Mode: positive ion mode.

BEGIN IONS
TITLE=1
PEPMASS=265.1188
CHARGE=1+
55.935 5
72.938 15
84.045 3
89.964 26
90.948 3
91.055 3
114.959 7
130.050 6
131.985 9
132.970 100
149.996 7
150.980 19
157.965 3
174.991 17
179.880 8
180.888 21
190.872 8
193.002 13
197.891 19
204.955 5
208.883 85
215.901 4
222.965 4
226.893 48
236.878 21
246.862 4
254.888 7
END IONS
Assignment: Ion formula C13H17N2O4+; adduct and structure open. A better scan would help confirm this. Much of the strong signal is not assigned to this ion. Retention time: 0.2 min.

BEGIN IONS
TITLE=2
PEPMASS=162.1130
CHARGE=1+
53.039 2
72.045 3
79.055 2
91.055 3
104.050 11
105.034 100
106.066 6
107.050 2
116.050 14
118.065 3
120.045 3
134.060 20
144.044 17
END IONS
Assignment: Ion formula C7H16NO3+; adduct and structure open. A better scan would help confirm this. Much of the strong signal is not assigned to this ion. Retention time: 0.2 min.

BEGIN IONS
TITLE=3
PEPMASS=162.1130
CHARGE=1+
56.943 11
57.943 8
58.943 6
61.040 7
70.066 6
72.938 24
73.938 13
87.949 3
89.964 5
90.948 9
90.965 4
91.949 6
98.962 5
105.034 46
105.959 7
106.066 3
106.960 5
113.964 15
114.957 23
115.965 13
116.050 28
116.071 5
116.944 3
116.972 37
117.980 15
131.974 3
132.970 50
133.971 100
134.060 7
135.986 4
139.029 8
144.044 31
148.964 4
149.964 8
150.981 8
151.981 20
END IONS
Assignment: Ion formula C7H16NO3+; adduct and structure open. A better scan would help confirm this. Retention time: 0.2 min.

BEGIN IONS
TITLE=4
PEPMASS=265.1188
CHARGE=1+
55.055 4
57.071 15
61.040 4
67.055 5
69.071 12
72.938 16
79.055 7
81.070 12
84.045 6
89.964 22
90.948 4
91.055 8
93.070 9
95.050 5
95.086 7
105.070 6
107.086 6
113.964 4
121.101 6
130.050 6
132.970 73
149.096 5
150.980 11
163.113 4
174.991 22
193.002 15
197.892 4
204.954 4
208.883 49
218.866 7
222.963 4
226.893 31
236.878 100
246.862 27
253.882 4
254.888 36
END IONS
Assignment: Ion formula C13H17N2O4+; adduct and structure open. A better scan would help confirm this. Much of the strong signal is not assigned to this ion. Retention time: 0.2 min.

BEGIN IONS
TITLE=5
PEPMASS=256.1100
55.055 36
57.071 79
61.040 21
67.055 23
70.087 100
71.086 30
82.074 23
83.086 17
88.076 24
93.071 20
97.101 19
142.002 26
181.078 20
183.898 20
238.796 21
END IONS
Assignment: Reads as inorganic or metal-containing ion. A better scan would help confirm this. Retention time: 0.2 min.

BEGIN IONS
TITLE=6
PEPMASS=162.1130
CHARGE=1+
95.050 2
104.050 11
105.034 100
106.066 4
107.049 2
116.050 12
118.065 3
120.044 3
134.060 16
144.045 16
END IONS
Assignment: Ion formula C7H16NO3+; adduct and structure open. A better scan would help confirm this. Much of the strong signal is not assigned to this ion. Retention time: 0.2 min.

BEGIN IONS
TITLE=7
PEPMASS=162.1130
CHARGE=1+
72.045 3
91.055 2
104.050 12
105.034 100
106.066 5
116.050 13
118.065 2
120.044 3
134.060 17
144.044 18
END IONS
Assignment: Ion formula C7H16NO3+; adduct and structure open. A better scan would help confirm this. Much of the strong signal is not assigned to this ion. Retention time: 0.2 min.

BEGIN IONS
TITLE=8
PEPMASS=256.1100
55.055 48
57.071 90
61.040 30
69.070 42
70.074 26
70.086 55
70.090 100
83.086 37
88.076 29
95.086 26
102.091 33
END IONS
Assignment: Reads as inorganic or metal-containing ion. A better scan would help confirm this. Retention time: 0.2 min.

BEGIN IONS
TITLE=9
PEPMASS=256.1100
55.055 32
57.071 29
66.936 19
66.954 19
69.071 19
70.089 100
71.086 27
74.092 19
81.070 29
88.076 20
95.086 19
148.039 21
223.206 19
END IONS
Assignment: Reads as inorganic or metal-containing ion. A better scan would help confirm this. Retention time: 0.2 min.

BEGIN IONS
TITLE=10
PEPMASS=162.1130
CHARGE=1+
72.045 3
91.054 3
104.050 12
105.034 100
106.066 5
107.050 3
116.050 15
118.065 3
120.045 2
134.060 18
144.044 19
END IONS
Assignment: Best ion formula, uncertain: C7H16NO3+. A better scan would help confirm this. Much of the strong signal is not assigned to this ion. Retention time: 0.2 min.

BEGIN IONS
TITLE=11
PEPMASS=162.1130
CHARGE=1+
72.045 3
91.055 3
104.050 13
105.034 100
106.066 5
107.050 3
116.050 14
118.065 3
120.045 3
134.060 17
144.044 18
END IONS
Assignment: Best ion formula, uncertain: C7H16NO3+. A better scan would help confirm this. Much of the strong signal is not assigned to this ion. Retention time: 0.2 min.

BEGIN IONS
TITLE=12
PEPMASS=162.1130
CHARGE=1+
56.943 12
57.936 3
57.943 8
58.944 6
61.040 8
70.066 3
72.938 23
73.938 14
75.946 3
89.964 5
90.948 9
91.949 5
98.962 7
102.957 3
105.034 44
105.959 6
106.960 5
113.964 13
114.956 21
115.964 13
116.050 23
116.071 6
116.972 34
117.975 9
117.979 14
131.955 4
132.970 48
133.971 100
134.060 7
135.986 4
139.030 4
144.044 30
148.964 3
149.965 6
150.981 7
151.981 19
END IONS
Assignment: Best ion formula, uncertain: C7H16NO3+. A better scan would help confirm this. Retention time: 0.2 min.

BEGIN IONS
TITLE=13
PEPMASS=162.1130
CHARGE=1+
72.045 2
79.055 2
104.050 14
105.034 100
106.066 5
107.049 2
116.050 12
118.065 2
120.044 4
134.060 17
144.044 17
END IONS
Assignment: Ion formula C7H16NO3+; adduct and structure open. A better scan would help confirm this. Much of the strong signal is not assigned to this ion. Retention time: 0.2 min.

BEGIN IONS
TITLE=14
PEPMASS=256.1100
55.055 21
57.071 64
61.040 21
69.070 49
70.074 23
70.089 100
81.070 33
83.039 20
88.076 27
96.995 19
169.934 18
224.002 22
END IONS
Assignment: Reads as inorganic or metal-containing ion. A better scan would help confirm this. Retention time: 0.2 min.

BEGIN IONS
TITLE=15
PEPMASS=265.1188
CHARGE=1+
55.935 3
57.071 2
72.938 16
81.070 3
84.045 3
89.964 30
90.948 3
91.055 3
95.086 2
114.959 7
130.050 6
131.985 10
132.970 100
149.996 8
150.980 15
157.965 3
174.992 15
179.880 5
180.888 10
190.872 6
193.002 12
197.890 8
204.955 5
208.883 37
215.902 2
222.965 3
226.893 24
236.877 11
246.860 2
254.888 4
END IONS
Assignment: Ion formula C13H17N2O4+; adduct and structure open. A better scan would help confirm this. Much of the strong signal is not assigned to this ion. Retention time: 0.2 min.

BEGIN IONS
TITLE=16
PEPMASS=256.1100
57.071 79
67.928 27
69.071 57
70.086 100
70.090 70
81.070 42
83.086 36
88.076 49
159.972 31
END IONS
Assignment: Reads as inorganic or metal-containing ion. A better scan would help confirm this. Retention time: 0.2 min.

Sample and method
Mass spectrometer: Q Exactive Plus
Study design: Phenylacetylglutamine standard was spotted on a metal surface and recovered with wooden cotton swabs. The design varies wipe duration, number of swabs, and swab rinsing to test recovery for sampling methods.
Sample metadata: run type: blank
Study: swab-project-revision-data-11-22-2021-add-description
Keywords: mass spectrometry, Phenylacetylglutamine
